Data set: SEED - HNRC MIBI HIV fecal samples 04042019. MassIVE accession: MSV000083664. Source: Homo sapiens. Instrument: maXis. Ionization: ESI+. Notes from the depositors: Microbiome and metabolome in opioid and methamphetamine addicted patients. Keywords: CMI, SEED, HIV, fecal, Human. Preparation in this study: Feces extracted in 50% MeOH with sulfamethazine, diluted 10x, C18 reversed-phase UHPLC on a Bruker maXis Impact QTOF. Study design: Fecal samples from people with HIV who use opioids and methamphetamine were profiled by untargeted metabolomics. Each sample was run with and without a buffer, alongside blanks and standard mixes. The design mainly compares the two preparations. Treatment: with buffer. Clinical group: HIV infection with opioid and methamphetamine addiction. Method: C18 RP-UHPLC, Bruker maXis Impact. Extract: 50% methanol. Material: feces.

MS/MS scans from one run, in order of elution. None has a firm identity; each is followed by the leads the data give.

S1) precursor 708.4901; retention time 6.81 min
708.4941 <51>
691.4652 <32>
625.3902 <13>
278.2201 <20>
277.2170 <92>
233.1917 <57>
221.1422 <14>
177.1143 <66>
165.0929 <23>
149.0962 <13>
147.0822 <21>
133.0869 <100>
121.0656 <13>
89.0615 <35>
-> Ion C36H70NO12+, likely [M+NH4]+ of C36H66O12; structure open. Estimated probability 0.87.
Assigned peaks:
m/z 89.0615 C4H9O2+
m/z 121.0656 C8H9O+
m/z 133.0869 C6H13O3+
m/z 147.0822 C10H11O+
m/z 149.0962 C10H13O+
m/z 165.0929 C10H13O2+
m/z 177.1143 C8H17O4+
m/z 221.1422 C13H19NO2+•
m/z 233.1917 C16H25O+
m/z 277.2170 C18H29O2+
m/z 691.4652 C36H67O12+ loss of NH3
m/z 708.4941 C36H70NO12+ (precursor)
Structure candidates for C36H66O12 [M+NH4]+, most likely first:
Octoxynol-11, CC(C)(C)CC(C)(C)c1ccc(OCCOCCOCCOCCOCCOCCOCCOCCOCCOCCOCCO)cc1 40%
CCCCCCCCc1ccc(OCCOCCOCCOCCOCCOCCOCCOCCOCCOCCOCCO)cc1 20%
not listed 40%

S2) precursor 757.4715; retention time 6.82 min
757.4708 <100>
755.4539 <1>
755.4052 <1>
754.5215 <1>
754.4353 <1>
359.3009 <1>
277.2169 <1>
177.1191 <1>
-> Ion formula probably C38H70NaO13+. Another ion of the same compound would help confirm this.

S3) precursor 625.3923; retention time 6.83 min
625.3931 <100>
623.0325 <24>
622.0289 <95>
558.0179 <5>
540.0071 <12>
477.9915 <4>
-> The ion is C32H58NaO10+. Another ion of the same compound would help confirm this. Much of the strong signal is not assigned to this ion.

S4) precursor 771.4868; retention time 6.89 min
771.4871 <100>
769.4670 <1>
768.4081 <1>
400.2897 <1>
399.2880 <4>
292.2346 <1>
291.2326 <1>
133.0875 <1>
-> Ion formula probably C39H72NaO13+. Another ion of the same compound would help confirm this. Estimated probability 0.68.
Assigned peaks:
m/z 133.0875 C6H13O3+
m/z 399.2880 C24H40NaO3+
m/z 771.4871 C39H72NaO13+ (precursor)

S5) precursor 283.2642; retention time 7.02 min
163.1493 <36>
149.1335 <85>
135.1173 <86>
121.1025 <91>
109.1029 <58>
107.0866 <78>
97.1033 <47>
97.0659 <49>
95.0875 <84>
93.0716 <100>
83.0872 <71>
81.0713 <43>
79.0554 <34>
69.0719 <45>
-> Ion C18H35O2+, likely [M+H]+ of C18H34O2; structure open. Likely class: Fatty Acyls. Estimated probability 0.86.
Assigned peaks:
m/z 79.0554 C6H7+
m/z 81.0713 C6H9+
m/z 83.0872 C6H11+
m/z 93.0716 C7H9+ loss of C11H26O2
m/z 95.0875 C7H11+ loss of C11H24O2
m/z 97.0659 C6H9O+ loss of C12H26O
m/z 107.0866 C8H11+ loss of C10H24O2
m/z 109.1029 C8H13+ loss of C10H22O2
m/z 121.1025 C9H13+ loss of C9H22O2
m/z 135.1173 C10H15+ loss of C8H20O2
m/z 149.1335 C11H17+ loss of C7H18O2

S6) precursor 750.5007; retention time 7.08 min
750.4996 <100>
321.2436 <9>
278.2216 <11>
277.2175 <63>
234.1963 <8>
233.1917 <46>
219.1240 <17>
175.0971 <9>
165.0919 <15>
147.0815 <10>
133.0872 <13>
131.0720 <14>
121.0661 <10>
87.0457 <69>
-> Tentatively CCCCCCCCc1ccc(OCCOCCOCCOCCOCCOCCOCCOCCOCCOCCOCCOC(C)=O)cc1 or a related isomer (C38H68O13, [M+NH4]+). Estimated probability 0.51.
Assigned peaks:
m/z 87.0457 C4H7O2+
m/z 121.0661 C8H9O+
m/z 131.0720 C6H11O3+
m/z 133.0872 C6H13O3+
m/z 147.0815 C10H11O+
m/z 165.0919 C10H13O2+
m/z 175.0971 C8H15O4+
m/z 219.1240 C10H19O5+
m/z 233.1917 C16H25O+
m/z 277.2175 C18H29O2+
m/z 321.2436 C20H33O3+
m/z 750.4996 C38H72NO13+ (precursor)
Structure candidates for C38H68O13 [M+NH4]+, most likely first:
CCCCCCCCc1ccc(OCCOCCOCCOCCOCCOCCOCCOCCOCCOCCOCCOC(C)=O)cc1 30%
CC(=O)OCCOCCOCCOCCOCCOCCOCCOCCOCCOCCOCCOc1ccc(C(C)(C)CC(C)(C)C)cc1 (in silico) 11%
not listed 59%

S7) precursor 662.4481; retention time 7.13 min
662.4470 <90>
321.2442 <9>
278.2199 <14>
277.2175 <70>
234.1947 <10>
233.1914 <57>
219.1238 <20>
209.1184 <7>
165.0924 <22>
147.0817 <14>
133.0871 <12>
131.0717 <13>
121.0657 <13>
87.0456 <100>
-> Tentatively CCCCCCCCc1ccc(OCCOCCOCCOCCOCCOCCOCCOCCOCCOC(C)=O)cc1 or a related isomer (C34H60O11, [M+NH4]+). Estimated probability 0.52.
Assigned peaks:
m/z 87.0456 C4H7O2+
m/z 121.0657 C8H9O+
m/z 131.0717 C6H11O3+
m/z 133.0871 C6H13O3+
m/z 147.0817 C10H11O+
m/z 165.0924 C10H13O2+
m/z 209.1184 C12H17O3+
m/z 219.1238 C10H19O5+
m/z 233.1914 C16H25O+
m/z 277.2175 C18H29O2+
m/z 321.2442 C20H33O3+
m/z 662.4470 C34H64NO11+ (precursor)
Structure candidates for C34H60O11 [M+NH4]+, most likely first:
CCCCCCCCc1ccc(OCCOCCOCCOCCOCCOCCOCCOCCOCCOC(C)=O)cc1 22%
CC(=O)OCCOCCOCCOCCOCCOCCOCCOCCOCCOc1ccc(C(C)(C)CC(C)(C)C)cc1 (in silico) 6%
not listed 72%

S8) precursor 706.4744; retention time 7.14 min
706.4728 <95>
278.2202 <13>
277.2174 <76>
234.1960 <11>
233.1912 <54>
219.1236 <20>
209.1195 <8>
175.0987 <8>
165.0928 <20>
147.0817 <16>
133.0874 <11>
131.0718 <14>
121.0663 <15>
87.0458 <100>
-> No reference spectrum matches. Formula: undetermined. By mass alone: 121.0663 C8H9O+, 87.0458 C4H7O2+.

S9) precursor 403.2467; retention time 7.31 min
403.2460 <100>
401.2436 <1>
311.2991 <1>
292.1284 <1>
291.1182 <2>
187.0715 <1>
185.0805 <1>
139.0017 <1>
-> The ion is C22H36NaO5+. A better scan would help confirm this.

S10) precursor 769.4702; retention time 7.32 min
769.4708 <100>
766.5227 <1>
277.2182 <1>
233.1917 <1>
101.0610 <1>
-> Ion formula probably C39H70NaO13+. Another ion of the same compound would help confirm this. Estimated probability 0.71.
Assigned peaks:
m/z 101.0610 C5H9O2+
m/z 233.1917 C16H25O+
m/z 769.4708 C39H70NaO13+ (precursor)

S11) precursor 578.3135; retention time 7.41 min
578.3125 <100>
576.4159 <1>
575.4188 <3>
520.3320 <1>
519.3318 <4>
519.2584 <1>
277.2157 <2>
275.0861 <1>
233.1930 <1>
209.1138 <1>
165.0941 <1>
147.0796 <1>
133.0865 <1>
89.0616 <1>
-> Ion formula probably C29H49NNaO7S+. Another ion of the same compound would help confirm this. Estimated probability 0.77.
Assigned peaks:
m/z 147.0796 C8H12NaO+
m/z 233.1930 C16H25O+
m/z 277.2157 C16H30NaO2+
m/z 519.3318 C28H48NaO7+ loss of CHNS
m/z 578.3125 C29H49NNaO7S+ (precursor)

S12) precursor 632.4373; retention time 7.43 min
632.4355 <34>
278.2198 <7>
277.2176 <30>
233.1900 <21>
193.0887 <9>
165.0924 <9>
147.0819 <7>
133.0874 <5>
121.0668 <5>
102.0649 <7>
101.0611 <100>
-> Tentatively CCCCCCCCc1ccc(OCCOCCOCCOCCOCCOCCOCCOCCC(=O)OCC)cc1 or a related isomer (C33H58O10, [M+NH4]+). Estimated probability 0.51.
Assigned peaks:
m/z 101.0611 C5H9O2+
m/z 121.0668 C8H9O+
m/z 133.0874 C6H13O3+
m/z 147.0819 C10H11O+
m/z 165.0924 C10H13O2+
m/z 193.0887 C11H13O3+
m/z 277.2176 C18H29O2+
m/z 632.4355 C33H62NO10+ (precursor)
Structure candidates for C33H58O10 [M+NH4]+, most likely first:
CCC(=O)OCCOCCOCCOCCOCCOCCOCCOCCOc1ccc(C(C)(C)CC(C)(C)C)cc1 (in silico) 8%
CCCCCCCCc1ccc(OCCOCCOCCOCCOCCOCCOCCOCCC(=O)OCC)cc1 3%
not listed 89%

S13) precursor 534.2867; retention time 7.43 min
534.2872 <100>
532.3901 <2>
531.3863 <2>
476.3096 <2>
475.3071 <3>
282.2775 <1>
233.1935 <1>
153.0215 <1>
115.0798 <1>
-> Ion formula probably C27H45NNaO6S+. A better scan would help confirm this.

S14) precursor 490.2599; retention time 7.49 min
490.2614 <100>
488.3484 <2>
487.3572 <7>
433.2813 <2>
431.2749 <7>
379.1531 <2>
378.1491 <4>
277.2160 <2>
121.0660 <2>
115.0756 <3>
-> Ion formula probably C25H41NNaO5S+. Another ion of the same compound would help confirm this.

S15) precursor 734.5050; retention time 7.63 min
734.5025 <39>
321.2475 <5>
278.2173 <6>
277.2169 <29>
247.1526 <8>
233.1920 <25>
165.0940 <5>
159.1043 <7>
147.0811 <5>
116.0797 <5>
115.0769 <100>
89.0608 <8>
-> Tentatively CCCCCCCCc1ccc(OCCOCCOCCOCCOCCOCCOCCOCCOCCOCCOC(=O)CCC)cc1 (C38H68O12, [M+NH4]+). Estimated probability 0.60.
Assigned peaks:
m/z 89.0608 C4H9O2+
m/z 115.0769 C6H11O2+
m/z 147.0811 C10H11O+
m/z 233.1920 C16H25O+
m/z 277.2169 C18H29O2+
m/z 734.5025 C38H72NO12+ (precursor)
Structure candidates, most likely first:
CCCCCCCCc1ccc(OCCOCCOCCOCCOCCOCCOCCOCCOCCOCCOC(=O)CCC)cc1 as [M+NH4]+ 60%
C=COCCOCCOCCOCCOCCOCCOCCOCCOCCOCCOCCOc1ccc(CCCCCCCC)cc1 as [M+NH4]+ 5%
CCCCCCCCc1ccc(OCCOCCOCCOCCOCCOCCOCCOCCOCCOCCOCCOCCN)cc1 as [M+H]+ 4%
CCCC(=O)OCCOCCOCCOCCOCCOCCOCCOCCOCCOCCOc1ccc(C(C)(C)CC(C)(C)C)cc1 as [M+NH4]+ (in silico) 3%
not listed 28%
